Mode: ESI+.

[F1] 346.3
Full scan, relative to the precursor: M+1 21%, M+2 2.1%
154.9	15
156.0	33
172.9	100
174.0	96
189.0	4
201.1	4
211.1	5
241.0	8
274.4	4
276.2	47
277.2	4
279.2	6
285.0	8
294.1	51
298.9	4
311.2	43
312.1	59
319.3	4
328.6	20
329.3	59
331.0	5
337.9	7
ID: Ion formula probably C18H36NO5+. This spectrum alone may not be enough to confirm it. Retention time: 59.0 min. CE 35.

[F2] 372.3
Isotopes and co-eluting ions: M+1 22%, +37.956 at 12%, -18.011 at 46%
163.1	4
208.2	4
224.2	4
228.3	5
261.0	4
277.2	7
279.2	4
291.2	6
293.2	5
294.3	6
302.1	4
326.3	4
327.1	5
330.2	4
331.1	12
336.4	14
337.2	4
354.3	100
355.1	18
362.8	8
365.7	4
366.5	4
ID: Ion formula probably C20H38NO5+. This spectrum alone may not be enough to confirm it. Retention time: 60.9 min. CE 35.

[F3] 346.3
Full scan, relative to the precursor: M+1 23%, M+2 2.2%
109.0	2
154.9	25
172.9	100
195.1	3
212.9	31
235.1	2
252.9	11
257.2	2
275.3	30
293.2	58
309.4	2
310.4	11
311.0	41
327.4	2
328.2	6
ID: Ion formula probably C18H36NO5+. This spectrum alone may not be enough to confirm it. Retention time: 59.5 min. CE 35.

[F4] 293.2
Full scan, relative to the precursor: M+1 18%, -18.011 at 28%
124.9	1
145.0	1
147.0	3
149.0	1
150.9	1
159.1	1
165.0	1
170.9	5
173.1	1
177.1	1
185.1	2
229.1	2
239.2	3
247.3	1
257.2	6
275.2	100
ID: Ion formula probably C18H29O3+. This spectrum alone may not be enough to confirm it. Retention time: 59.0 min. CE 35.

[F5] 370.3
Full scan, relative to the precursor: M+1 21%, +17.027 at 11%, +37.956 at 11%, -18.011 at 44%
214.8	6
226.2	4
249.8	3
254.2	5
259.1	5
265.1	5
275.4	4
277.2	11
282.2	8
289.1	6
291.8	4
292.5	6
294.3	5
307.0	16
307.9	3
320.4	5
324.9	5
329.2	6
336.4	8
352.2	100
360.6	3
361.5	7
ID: Ion formula probably C20H36NO5+. This spectrum alone may not be enough to confirm it. Retention time: 58.4 min. CE 35.

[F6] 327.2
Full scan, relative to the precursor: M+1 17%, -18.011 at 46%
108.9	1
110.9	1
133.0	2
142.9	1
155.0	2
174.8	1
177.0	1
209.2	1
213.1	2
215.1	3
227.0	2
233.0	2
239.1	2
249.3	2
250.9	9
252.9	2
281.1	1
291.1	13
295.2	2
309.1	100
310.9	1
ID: Ion formula probably C18H31O5+. This spectrum alone may not be enough to confirm it. Retention time: 61.3 min. CE 35.

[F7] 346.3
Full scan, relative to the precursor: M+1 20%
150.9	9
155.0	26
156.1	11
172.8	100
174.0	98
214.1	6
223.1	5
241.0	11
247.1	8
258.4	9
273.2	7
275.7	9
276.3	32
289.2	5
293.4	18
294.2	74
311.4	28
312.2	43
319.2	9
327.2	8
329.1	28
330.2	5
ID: Ion formula probably C18H36NO5+. This spectrum alone may not be enough to confirm it. Retention time: 59.1 min. CE 35.

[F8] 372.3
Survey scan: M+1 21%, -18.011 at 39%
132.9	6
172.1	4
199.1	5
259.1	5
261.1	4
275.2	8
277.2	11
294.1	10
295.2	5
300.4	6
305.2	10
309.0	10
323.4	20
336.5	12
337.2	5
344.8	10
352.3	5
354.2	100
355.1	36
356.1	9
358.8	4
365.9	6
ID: Ion formula probably C20H38NO5+. This spectrum alone may not be enough to confirm it. Retention time: 61.3 min. CE 35.

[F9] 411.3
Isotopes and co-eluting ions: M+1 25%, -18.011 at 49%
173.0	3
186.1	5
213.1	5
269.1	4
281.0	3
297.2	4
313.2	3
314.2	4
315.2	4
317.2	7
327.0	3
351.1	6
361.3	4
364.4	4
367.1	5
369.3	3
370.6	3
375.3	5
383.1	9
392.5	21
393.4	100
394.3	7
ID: Ion formula probably C26H35O4+. This spectrum alone may not be enough to confirm it. Retention time: 60.9 min. CE 35.

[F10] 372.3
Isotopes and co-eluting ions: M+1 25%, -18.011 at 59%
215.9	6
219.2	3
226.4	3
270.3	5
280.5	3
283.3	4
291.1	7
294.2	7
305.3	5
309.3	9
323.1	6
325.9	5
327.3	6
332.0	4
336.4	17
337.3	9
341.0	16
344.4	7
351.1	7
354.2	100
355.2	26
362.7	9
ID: Ion formula probably C20H38NO5+. This spectrum alone may not be enough to confirm it. Retention time: 60.8 min. CE 35.

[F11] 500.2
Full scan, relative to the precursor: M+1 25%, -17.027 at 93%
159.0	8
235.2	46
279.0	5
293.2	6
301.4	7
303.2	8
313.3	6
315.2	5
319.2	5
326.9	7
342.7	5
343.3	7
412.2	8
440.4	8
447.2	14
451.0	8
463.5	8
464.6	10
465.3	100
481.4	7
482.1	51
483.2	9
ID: Ion formula probably C24H38NO10+. This spectrum alone may not be enough to confirm it. Retention time: 60.4 min. CE 35.

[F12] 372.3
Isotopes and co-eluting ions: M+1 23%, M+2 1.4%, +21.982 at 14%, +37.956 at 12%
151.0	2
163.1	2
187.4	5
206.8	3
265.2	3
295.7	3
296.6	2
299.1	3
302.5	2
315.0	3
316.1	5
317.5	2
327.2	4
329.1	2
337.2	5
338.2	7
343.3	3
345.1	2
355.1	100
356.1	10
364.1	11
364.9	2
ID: Ion formula probably C20H38NO5+. This spectrum alone may not be enough to confirm it. Retention time: 61.1 min. CE 35.

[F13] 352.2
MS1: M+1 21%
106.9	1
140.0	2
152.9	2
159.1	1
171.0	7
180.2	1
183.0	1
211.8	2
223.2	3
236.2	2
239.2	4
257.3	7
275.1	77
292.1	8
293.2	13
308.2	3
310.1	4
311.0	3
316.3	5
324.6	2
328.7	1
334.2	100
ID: Ion formula probably C20H34NO4+. This spectrum alone may not be enough to confirm it. Retention time: 58.5 min. CE 35.

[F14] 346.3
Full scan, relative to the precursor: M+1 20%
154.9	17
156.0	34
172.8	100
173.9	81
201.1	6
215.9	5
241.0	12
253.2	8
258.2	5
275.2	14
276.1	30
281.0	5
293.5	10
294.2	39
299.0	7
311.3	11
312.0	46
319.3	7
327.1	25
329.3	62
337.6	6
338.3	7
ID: Ion formula probably C18H36NO5+. This spectrum alone may not be enough to confirm it. Retention time: 59.1 min. CE 35.

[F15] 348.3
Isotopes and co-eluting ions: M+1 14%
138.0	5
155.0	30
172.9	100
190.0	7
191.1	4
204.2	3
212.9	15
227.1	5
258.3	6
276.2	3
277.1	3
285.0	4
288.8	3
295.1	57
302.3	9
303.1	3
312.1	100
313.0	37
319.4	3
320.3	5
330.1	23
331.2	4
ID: Ion formula probably C18H38NO5+. This spectrum alone may not be enough to confirm it. Retention time: 61.5 min. CE 35.

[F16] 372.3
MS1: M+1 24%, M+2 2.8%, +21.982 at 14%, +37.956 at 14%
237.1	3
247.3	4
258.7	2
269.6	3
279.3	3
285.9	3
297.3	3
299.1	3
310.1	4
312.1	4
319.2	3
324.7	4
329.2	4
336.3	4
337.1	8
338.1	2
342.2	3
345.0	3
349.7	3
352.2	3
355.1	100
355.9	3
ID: Ion formula probably C20H38NO5+. This spectrum alone may not be enough to confirm it. Retention time: 61.1 min. CE 35.

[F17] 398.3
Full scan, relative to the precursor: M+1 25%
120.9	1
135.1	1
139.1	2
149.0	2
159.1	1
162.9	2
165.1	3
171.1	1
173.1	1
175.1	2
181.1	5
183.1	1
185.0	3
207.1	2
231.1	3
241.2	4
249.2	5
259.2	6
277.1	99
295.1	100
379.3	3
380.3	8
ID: Ion formula probably C22H40NO5+. This spectrum alone may not be enough to confirm it. Retention time: 60.0 min. CE 35.

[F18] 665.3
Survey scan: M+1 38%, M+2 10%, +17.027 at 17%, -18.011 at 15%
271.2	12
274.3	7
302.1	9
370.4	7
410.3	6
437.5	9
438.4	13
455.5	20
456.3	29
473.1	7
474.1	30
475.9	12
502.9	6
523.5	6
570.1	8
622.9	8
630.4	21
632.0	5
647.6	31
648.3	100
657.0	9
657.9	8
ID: Ion formula probably C30H45N6O11+. This spectrum alone may not be enough to confirm it. Retention time: 60.7 min. CE 35.

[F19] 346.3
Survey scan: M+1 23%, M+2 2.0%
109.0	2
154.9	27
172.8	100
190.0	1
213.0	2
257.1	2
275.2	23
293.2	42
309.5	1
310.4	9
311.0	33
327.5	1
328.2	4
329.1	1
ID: Ion formula probably C18H36NO5+. This spectrum alone may not be enough to confirm it. Retention time: 58.9 min. CE 35.

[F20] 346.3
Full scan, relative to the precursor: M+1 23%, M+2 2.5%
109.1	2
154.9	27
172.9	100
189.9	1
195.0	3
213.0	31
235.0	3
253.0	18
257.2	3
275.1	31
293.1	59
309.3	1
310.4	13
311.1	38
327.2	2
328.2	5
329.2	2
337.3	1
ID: Ion formula probably C18H36NO5+. This spectrum alone may not be enough to confirm it. Retention time: 59.4 min. CE 35.

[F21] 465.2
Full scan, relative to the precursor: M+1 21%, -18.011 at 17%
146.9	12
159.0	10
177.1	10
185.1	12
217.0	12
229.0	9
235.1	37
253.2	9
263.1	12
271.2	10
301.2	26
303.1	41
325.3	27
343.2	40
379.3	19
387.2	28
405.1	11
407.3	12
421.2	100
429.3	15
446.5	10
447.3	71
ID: Ion formula probably C24H33O9+. This spectrum alone may not be enough to confirm it. Retention time: 58.8 min. CE 35.

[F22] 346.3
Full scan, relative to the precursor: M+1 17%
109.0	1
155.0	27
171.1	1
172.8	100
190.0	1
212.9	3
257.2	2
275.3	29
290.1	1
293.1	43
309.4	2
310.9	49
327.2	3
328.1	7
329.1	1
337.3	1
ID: Ion formula probably C18H36NO5+. This spectrum alone may not be enough to confirm it. Retention time: 58.9 min. CE 35.

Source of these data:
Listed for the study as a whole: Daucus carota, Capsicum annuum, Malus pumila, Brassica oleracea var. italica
Mass spectrometer: LTQ-FT (Thermo Fisher Scientific)
Sample metadata: tissue: fruit; isolate: KDRI2022_SE62_KP006; organism: Solanum melongena
Study: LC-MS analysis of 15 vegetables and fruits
